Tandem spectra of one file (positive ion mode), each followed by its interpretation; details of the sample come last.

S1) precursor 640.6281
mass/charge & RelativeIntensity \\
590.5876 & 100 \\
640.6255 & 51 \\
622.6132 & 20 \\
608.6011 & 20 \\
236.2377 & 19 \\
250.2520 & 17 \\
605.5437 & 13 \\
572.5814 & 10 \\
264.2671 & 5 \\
Probably Cer 40:0;O3, C40H81NO4, as [M+H]+. This scan alone may not settle the call. Retention 8.2 min.
Annotated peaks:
- m/z 640.6255 C40H82NO4+ precursor
- m/z 622.6132 C40H80NO3+
- m/z 608.6011 C39H78NO3+
- m/z 590.5876 C39H76NO2+
- m/z 264.2671 C18H34N+
- m/z 250.2520 C17H32N+
- m/z 236.2377 C16H30N+

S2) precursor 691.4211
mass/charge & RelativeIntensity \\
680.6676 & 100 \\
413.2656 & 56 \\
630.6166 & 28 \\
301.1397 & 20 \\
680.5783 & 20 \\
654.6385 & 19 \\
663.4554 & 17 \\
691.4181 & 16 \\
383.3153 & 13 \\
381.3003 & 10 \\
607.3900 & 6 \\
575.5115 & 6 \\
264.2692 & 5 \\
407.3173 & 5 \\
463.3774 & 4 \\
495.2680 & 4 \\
Ion formula probably C40H60NaO8+. This scan alone may not settle the call. Much of the strong signal is not assigned to this ion. Retention 8.4 min.

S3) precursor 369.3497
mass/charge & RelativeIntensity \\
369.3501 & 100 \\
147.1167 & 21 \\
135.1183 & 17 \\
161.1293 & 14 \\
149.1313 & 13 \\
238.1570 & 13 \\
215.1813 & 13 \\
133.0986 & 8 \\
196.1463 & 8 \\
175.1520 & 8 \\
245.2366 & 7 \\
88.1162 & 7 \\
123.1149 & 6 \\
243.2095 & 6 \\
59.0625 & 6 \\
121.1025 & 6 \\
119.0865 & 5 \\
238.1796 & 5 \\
Ion formula probably C27H45+. This scan alone may not settle the call. Retention 8.5 min.

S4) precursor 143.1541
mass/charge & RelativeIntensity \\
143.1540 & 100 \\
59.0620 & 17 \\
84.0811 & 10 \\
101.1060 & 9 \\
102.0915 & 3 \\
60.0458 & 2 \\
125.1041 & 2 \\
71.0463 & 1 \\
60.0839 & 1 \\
Ion C8H19N2+, likely [M+H]+ of C8H18N2; structure open. Retention 8.6 min.

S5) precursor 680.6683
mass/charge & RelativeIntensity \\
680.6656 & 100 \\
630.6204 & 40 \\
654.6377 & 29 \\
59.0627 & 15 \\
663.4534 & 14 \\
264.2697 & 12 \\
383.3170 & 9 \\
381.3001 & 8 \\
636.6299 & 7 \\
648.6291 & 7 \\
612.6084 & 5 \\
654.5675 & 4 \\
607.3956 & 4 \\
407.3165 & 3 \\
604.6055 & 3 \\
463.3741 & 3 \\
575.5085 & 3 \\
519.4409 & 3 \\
Likely inorganic or metal-containing ion. This scan alone may not settle the call. Retention 8.4 min.

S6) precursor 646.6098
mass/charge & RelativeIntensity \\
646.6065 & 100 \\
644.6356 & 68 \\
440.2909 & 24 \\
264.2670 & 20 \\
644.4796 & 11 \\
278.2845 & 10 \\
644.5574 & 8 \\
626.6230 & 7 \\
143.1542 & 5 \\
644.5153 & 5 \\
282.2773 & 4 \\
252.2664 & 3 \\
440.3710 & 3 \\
Composition C40H81NNaO3+; not identified further. This ion alone may not settle the call. Retention 8.6 min.

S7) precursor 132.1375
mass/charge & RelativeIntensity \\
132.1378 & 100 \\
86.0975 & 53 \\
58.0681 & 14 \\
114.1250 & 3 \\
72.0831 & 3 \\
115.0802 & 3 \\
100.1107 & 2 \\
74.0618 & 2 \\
Ion formula probably C7H18NO+. This spectrum alone may not be enough to confirm it. Retention 8.3 min.

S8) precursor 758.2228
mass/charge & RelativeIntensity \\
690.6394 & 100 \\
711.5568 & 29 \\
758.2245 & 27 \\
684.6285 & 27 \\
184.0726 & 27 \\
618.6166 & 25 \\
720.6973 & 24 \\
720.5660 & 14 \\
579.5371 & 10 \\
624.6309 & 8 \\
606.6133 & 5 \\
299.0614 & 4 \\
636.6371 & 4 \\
Likely siloxane background ion. This scan alone may not settle the call. Retention 8.6 min.

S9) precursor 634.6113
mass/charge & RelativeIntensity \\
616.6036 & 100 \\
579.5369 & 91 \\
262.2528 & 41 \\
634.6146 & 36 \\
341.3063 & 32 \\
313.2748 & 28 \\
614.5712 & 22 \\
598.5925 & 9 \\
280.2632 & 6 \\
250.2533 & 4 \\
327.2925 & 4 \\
A weak lead: Cer 41:2;O2, C41H79NO3, [M+H]+. This scan alone may not settle the call. Retention 8.3 min.
Annotated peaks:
- m/z 634.6146 C41H80NO3+ precursor
- m/z 616.6036 C41H78NO2+
- m/z 598.5925 C41H76NO+
- m/z 341.3063 C21H41O3+
- m/z 313.2748 C19H37O3+
- m/z 280.2632 C18H34NO+
- m/z 262.2528 C18H32N+
- m/z 250.2533 C17H32N+

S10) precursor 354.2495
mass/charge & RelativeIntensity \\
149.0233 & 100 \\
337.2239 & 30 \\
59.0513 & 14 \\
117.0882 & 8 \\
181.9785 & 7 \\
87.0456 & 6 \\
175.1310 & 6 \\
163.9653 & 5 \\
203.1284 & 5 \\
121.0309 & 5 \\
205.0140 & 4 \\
Ion formula probably C16H36NO7+. This spectrum alone may not be enough to confirm it. Retention 8.4 min.

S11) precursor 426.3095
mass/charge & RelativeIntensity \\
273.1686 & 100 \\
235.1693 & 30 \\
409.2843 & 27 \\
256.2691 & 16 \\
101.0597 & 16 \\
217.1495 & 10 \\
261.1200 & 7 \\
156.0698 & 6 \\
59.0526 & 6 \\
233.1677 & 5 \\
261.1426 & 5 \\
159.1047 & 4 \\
Formula candidates: C24H41N3NaO2+ (63% of fragment height). Retention 8.4 min.

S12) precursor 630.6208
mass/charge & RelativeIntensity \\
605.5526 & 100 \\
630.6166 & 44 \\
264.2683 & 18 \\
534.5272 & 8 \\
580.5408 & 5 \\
Composition C42H80NO2+; not identified further. This scan alone may not settle the call. Much of the strong signal is not assigned to this ion. Retention 8.5 min.

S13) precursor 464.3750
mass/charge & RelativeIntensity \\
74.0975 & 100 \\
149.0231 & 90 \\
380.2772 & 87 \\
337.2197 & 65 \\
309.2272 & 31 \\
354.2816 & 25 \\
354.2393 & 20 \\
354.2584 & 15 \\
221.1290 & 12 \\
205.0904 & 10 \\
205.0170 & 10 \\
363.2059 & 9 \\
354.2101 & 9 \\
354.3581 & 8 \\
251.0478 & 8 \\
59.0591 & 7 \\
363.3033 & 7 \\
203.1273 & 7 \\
Ion formula probably C28H50NO4+. Likely class: Benzene and substituted derivatives. Retention 8.4 min.
Annotated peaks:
- m/z 380.2772 C22H38NO4+
- m/z 363.3033 C27H39+
- m/z 309.2272 C18H31NO3+•
- m/z 203.1273 C10H19O4+
- m/z 149.0231 C8H5O3+
- m/z 74.0975 C4H12N+
Candidates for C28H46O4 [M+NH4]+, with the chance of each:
- Didecyl phthalate, CCCCCCCCCCOC(=O)c1ccccc1C(=O)OCCCCCCCCCC, p=10%
- not listed, p=90%

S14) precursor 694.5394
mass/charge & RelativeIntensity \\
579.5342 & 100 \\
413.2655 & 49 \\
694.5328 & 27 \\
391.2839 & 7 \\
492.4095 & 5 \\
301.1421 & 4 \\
Composition C37H77NO8P+; not identified further. Retention 8.3 min.

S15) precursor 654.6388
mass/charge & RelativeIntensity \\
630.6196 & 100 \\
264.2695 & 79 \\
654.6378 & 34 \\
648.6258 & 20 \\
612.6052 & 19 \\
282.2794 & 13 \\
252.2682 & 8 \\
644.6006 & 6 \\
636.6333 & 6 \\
Ion formula probably C41H84NO4+. Retention 8.4 min.

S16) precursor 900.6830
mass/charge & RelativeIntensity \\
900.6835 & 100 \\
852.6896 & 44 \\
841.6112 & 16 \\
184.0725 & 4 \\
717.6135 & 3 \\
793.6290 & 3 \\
Ion formula probably C52H96NNaO7P+. This ion alone may not settle the call. Retention 8.2 min.

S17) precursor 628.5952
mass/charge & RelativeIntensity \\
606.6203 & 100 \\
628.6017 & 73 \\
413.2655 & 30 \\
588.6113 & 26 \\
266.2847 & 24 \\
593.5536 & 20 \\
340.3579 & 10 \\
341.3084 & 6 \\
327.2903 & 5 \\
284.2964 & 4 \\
Likely inorganic or metal-containing ion. This scan alone may not settle the call. Retention 8.5 min.

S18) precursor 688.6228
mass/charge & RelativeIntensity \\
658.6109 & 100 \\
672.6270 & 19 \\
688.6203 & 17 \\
Ion formula probably C42H83NNaO4+. This ion alone may not settle the call. Retention 8.6 min.
Annotated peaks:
- m/z 688.6203 C42H83NNaO4+ precursor
- m/z 658.6109 C41H81NNaO3+

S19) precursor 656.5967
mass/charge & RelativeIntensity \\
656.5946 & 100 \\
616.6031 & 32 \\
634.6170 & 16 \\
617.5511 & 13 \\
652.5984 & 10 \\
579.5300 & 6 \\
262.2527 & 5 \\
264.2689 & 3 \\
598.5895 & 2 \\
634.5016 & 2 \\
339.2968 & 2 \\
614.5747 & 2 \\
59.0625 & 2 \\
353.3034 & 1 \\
A weak lead: Cer 41:2;O2, C41H79NO3, [M+Na]+. This ion alone may not settle the call. Retention 8.3 min.
Annotated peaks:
- m/z 656.5946 C41H79NNaO3+ precursor
- m/z 264.2689 C18H34N+
- m/z 262.2527 C18H32N+

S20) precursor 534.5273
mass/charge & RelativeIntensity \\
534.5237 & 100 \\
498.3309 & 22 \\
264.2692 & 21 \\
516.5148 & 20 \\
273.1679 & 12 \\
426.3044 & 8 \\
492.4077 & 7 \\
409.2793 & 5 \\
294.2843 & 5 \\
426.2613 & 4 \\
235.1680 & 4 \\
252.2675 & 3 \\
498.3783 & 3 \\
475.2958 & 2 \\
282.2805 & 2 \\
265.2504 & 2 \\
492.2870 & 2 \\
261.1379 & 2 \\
Ion formula probably C35H68NO2+. Retention 8.5 min.

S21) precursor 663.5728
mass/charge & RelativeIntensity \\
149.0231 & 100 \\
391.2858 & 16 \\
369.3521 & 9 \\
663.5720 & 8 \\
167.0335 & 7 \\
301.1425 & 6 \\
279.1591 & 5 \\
Ion C45H75O3+, likely [M+H]+ of C45H74O3; structure open. This scan alone may not settle the call. Retention 8.5 min.
Annotated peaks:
- m/z 663.5720 C45H75O3+ precursor
- m/z 369.3521 C27H45+
- m/z 149.0231 C8H5O3+

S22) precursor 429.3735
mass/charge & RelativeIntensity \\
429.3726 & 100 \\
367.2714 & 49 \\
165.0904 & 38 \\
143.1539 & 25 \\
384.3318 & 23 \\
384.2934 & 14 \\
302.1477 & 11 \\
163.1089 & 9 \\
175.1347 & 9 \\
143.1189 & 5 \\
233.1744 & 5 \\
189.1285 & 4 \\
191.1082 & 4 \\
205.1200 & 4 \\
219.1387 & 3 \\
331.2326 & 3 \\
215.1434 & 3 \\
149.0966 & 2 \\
Ion formula probably C29H49O2+. This spectrum alone may not be enough to confirm it. Retention 8.4 min.

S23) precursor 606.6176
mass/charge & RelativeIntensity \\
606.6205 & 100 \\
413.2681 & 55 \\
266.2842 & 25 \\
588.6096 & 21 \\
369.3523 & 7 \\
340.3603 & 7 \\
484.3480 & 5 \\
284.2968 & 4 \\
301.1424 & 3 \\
Composition C40H80NO2+; not identified further. This scan alone may not settle the call. Retention 8.5 min.

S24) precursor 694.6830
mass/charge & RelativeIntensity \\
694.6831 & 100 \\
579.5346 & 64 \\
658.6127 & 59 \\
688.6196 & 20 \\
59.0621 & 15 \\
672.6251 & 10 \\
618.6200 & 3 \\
Likely inorganic or metal-containing ion. Retention 8.6 min.

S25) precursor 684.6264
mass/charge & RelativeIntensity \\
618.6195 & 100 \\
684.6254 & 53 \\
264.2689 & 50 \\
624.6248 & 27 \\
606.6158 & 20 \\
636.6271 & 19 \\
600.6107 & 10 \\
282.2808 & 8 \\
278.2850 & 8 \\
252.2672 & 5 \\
Probably Cer 43:2;O2, C43H83NO3, as [M+Na]+. This ion alone may not settle the call. Retention 8.6 min.
Annotated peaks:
- m/z 684.6254 C43H83NNaO3+ precursor
- m/z 636.6271 C41H82NO3+
- m/z 624.6248 C40H82NO3+
- m/z 606.6158 C40H80NO2+
- m/z 600.6107 C41H78NO+
- m/z 282.2808 C18H36NO+
- m/z 278.2850 C19H36N+
- m/z 264.2689 C18H34N+
- m/z 252.2672 C17H34N+

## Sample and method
Run type: pooled QC
Method: QTOF positive mode
Study: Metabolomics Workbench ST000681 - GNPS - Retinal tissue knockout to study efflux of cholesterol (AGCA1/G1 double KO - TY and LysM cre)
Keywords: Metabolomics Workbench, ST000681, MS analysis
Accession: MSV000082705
